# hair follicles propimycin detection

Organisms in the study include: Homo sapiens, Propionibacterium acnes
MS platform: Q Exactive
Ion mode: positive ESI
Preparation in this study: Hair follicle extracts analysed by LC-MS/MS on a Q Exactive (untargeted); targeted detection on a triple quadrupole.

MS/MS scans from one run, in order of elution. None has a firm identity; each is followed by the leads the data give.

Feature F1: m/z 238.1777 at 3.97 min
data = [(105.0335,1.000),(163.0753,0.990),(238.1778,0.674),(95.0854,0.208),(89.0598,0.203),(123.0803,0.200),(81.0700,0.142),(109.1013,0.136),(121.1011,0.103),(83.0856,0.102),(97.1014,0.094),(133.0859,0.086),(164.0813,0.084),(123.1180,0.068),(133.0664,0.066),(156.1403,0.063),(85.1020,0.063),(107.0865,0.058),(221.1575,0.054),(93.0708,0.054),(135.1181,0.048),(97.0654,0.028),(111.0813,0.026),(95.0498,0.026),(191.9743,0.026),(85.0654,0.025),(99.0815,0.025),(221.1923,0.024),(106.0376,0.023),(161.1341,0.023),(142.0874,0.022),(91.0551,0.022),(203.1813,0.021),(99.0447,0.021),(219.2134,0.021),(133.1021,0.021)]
The ion is C12H25NNaO2+. This ion alone may not settle the call.

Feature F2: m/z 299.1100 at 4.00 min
data = [(299.1095,1.000,"C12H20NaO7+ (precursor)"),(135.0804,0.524,"C9H11O+"),(107.0855,0.276,"C8H11+"),(129.0546,0.240,"C6H9O3+"),(111.0440,0.136,"C6H7O2+"),(85.0293,0.133,"C4H5O2+"),(83.0494,0.129,"C5H7O+"),(147.0652,0.096,"C6H11O4+"),(159.0807,0.071,"C11H11O+"),(95.0857,0.067,"C7H11+"),(211.0603,0.060,"C10H11O5+ (C2H9NaO2 lost)"),(119.0870,0.058),(81.0709,0.058),(103.0401,0.052),(97.1021,0.051,"C7H13+"),(165.0781,0.050),(83.0864,0.050,"C6H11+"),(131.0873,0.047),(109.1027,0.045),(123.1184,0.043),(136.0855,0.043),(87.0449,0.042,"C4H7O2+"),(99.0450,0.039,"C5H7O2+"),(91.0548,0.028,"C7H7+"),(89.0601,0.024,"C4H9O2+"),(108.0899,0.020),(84.0816,0.016),(81.0341,0.016),(271.0810,0.015),(147.1181,0.015),(225.0772,0.014),(193.1406,0.014),(121.1021,0.014),(93.0703,0.013),(111.1180,0.013),(133.0659,0.012)]
Ion C12H20NaO7+, likely [M+Na]+ of C12H20O7; structure open.
Ranked candidates for C12H20O7 [M+Na]+: 3R-[3R-(3R-Hydroxybutyryloxy)-butyryloxy)buteric acid, CC(O)CC(=O)OC(C)CC(=O)OC(C)CC(=O)O, p=0.49; none of these, p=0.51

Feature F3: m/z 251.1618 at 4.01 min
data = [(251.1613,1.000,"C13H24NaO3+ (precursor)"),(135.0804,0.217,"C9H11O+"),(95.0854,0.145,"C7H11+"),(81.0701,0.140,"C6H9+"),(107.0856,0.129,"C8H11+"),(109.1011,0.095,"C8H13+"),(217.1983,0.079),(119.0866,0.073),(121.1026,0.064),(83.0863,0.060,"C6H11+"),(104.1080,0.056),(123.1180,0.054),(93.0704,0.042,"C7H9+"),(235.2082,0.040),(135.1173,0.031,"C10H15+"),(97.1020,0.027,"C7H13+"),(233.1548,0.025),(137.0971,0.024,"C9H13O+"),(133.0659,0.022),(133.1018,0.022,"C10H13+"),(211.1463,0.022),(147.1180,0.022),(137.1338,0.021),(123.0812,0.021,"C8H11O+"),(91.0547,0.020,"C7H7+"),(247.0883,0.020),(161.1348,0.019),(80.9485,0.018),(97.0656,0.017,"C6H9O+"),(149.1334,0.017,"C11H17+"),(175.1138,0.016),(111.1179,0.016),(207.2132,0.015),(149.0974,0.015),(85.0658,0.015,"C5H9O+"),(191.1812,0.014)]
Ion formula probably C13H24NaO3+.

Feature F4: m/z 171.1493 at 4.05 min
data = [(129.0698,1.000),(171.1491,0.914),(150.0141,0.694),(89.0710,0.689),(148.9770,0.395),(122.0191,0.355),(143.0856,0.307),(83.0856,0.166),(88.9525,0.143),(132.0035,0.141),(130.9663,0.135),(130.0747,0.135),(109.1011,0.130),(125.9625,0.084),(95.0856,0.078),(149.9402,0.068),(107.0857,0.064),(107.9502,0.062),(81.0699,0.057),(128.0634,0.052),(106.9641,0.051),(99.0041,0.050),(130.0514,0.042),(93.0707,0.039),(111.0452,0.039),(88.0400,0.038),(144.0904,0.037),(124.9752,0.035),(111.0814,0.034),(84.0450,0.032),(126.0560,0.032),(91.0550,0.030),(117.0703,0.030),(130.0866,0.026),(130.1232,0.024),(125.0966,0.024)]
Ion formula probably C9H19N2O+. The call may need more than this one scan. Much of the strong signal is not assigned to this ion.

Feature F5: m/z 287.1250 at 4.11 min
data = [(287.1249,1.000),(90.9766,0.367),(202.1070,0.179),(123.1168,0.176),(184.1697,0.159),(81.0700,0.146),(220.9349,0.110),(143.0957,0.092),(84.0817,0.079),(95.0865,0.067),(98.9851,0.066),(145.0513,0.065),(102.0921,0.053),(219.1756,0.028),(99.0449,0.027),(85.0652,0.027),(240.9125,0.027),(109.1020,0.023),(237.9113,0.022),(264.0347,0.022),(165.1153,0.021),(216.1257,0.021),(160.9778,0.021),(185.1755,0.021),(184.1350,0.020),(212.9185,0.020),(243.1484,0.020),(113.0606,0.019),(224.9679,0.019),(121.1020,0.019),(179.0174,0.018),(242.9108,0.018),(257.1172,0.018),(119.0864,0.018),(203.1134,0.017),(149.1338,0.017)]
By mass alone: 109.1020 C8H13+, 102.0921 C5H12NO+, 85.0652 C5H9O+, 81.0700 C6H9+.

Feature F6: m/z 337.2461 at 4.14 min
data = [(337.2457,1.000,"C17H34N2NaO3+ (precursor)"),(279.2401,0.496,"C15H32N2NaO+ (piece *[N+](C)(C)CCCNC(=O)CCCCCCCCC)"),(126.0525,0.454,"C4H9NNaO2+"),(234.1827,0.392,"C13H25NNaO+"),(212.2008,0.274,"C13H26NO+ (piece *CCCNC(=O)CCCCCCCCC)"),(280.2433,0.101),(235.1862,0.075),(213.2041,0.048),(202.1072,0.044),(123.1167,0.033),(219.1743,0.032,"C15H23O+"),(81.0699,0.030,"C6H9+"),(143.0939,0.024),(127.0560,0.022),(220.1779,0.021),(102.0911,0.018),(145.0494,0.018),(155.1429,0.014),(95.0854,0.014),(293.2555,0.014),(84.0808,0.013),(184.1332,0.012),(221.1811,0.011)]
[M+Na]+ of C17H34N2O3, probably 2-[3-(decanoylamino)propyl-dimethylazaniumyl]acetate, CCCCCCCCCC(=O)NCCC[N+](C)(C)CC(=O)[O-].
Ranked candidates for C17H34N2O3 [M+Na]+: 2-[3-(decanoylamino)propyl-dimethylazaniumyl]acetate, CCCCCCCCCC(=O)NCCC[N+](C)(C)CC(=O)[O-], p=0.71; none of these, p=0.29

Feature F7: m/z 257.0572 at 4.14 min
data = [(159.0804,1.000,"C11H11O+ (H3PO4 lost)"),(131.0854,0.577,"C10H11+"),(144.0569,0.271,"C10H8O+•"),(131.0491,0.222,"C9H7O+"),(160.0838,0.172),(91.0542,0.164,"C7H7+"),(141.0697,0.142,"C11H9+"),(117.0698,0.083,"C9H9+"),(129.0698,0.081,"C10H9+"),(132.0887,0.081),(169.0759,0.071),(163.0753,0.065,"C10H11O2+ (CH3O3P lost)"),(95.0855,0.055,"C7H11+"),(115.0544,0.053,"C9H7+"),(257.0574,0.042,"C11H14O5P+ (precursor)"),(81.0701,0.038),(105.0334,0.034),(145.0622,0.033),(116.0626,0.033),(107.0491,0.032),(109.1024,0.027),(142.0734,0.027),(132.0540,0.023),(129.0559,0.022),(98.9852,0.019),(123.1182,0.019),(119.0502,0.018),(164.0809,0.018),(92.0582,0.016),(83.0863,0.015),(97.1017,0.014),(121.1017,0.013),(85.0652,0.012)]
Ion formula probably C11H14O5P+.

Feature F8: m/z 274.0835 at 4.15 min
data = [(159.0805,1.000),(131.0855,0.335,"C10H11+"),(257.0571,0.289,"C11H14O5P+ (NH3 lost)"),(160.0838,0.150),(131.0491,0.126,"C9H7O+"),(144.0569,0.109),(141.0697,0.065,"C11H9+"),(132.0888,0.050),(117.0698,0.048,"C9H9+"),(258.0603,0.043),(91.0541,0.042,"C7H7+"),(169.0761,0.033),(129.0699,0.025),(123.1168,0.017),(202.1075,0.014),(145.0621,0.013),(132.0525,0.013),(115.0543,0.012),(98.9851,0.012),(107.0502,0.011),(142.0753,0.010),(81.0707,0.010)]
Ion formula probably C11H17NO5P+.
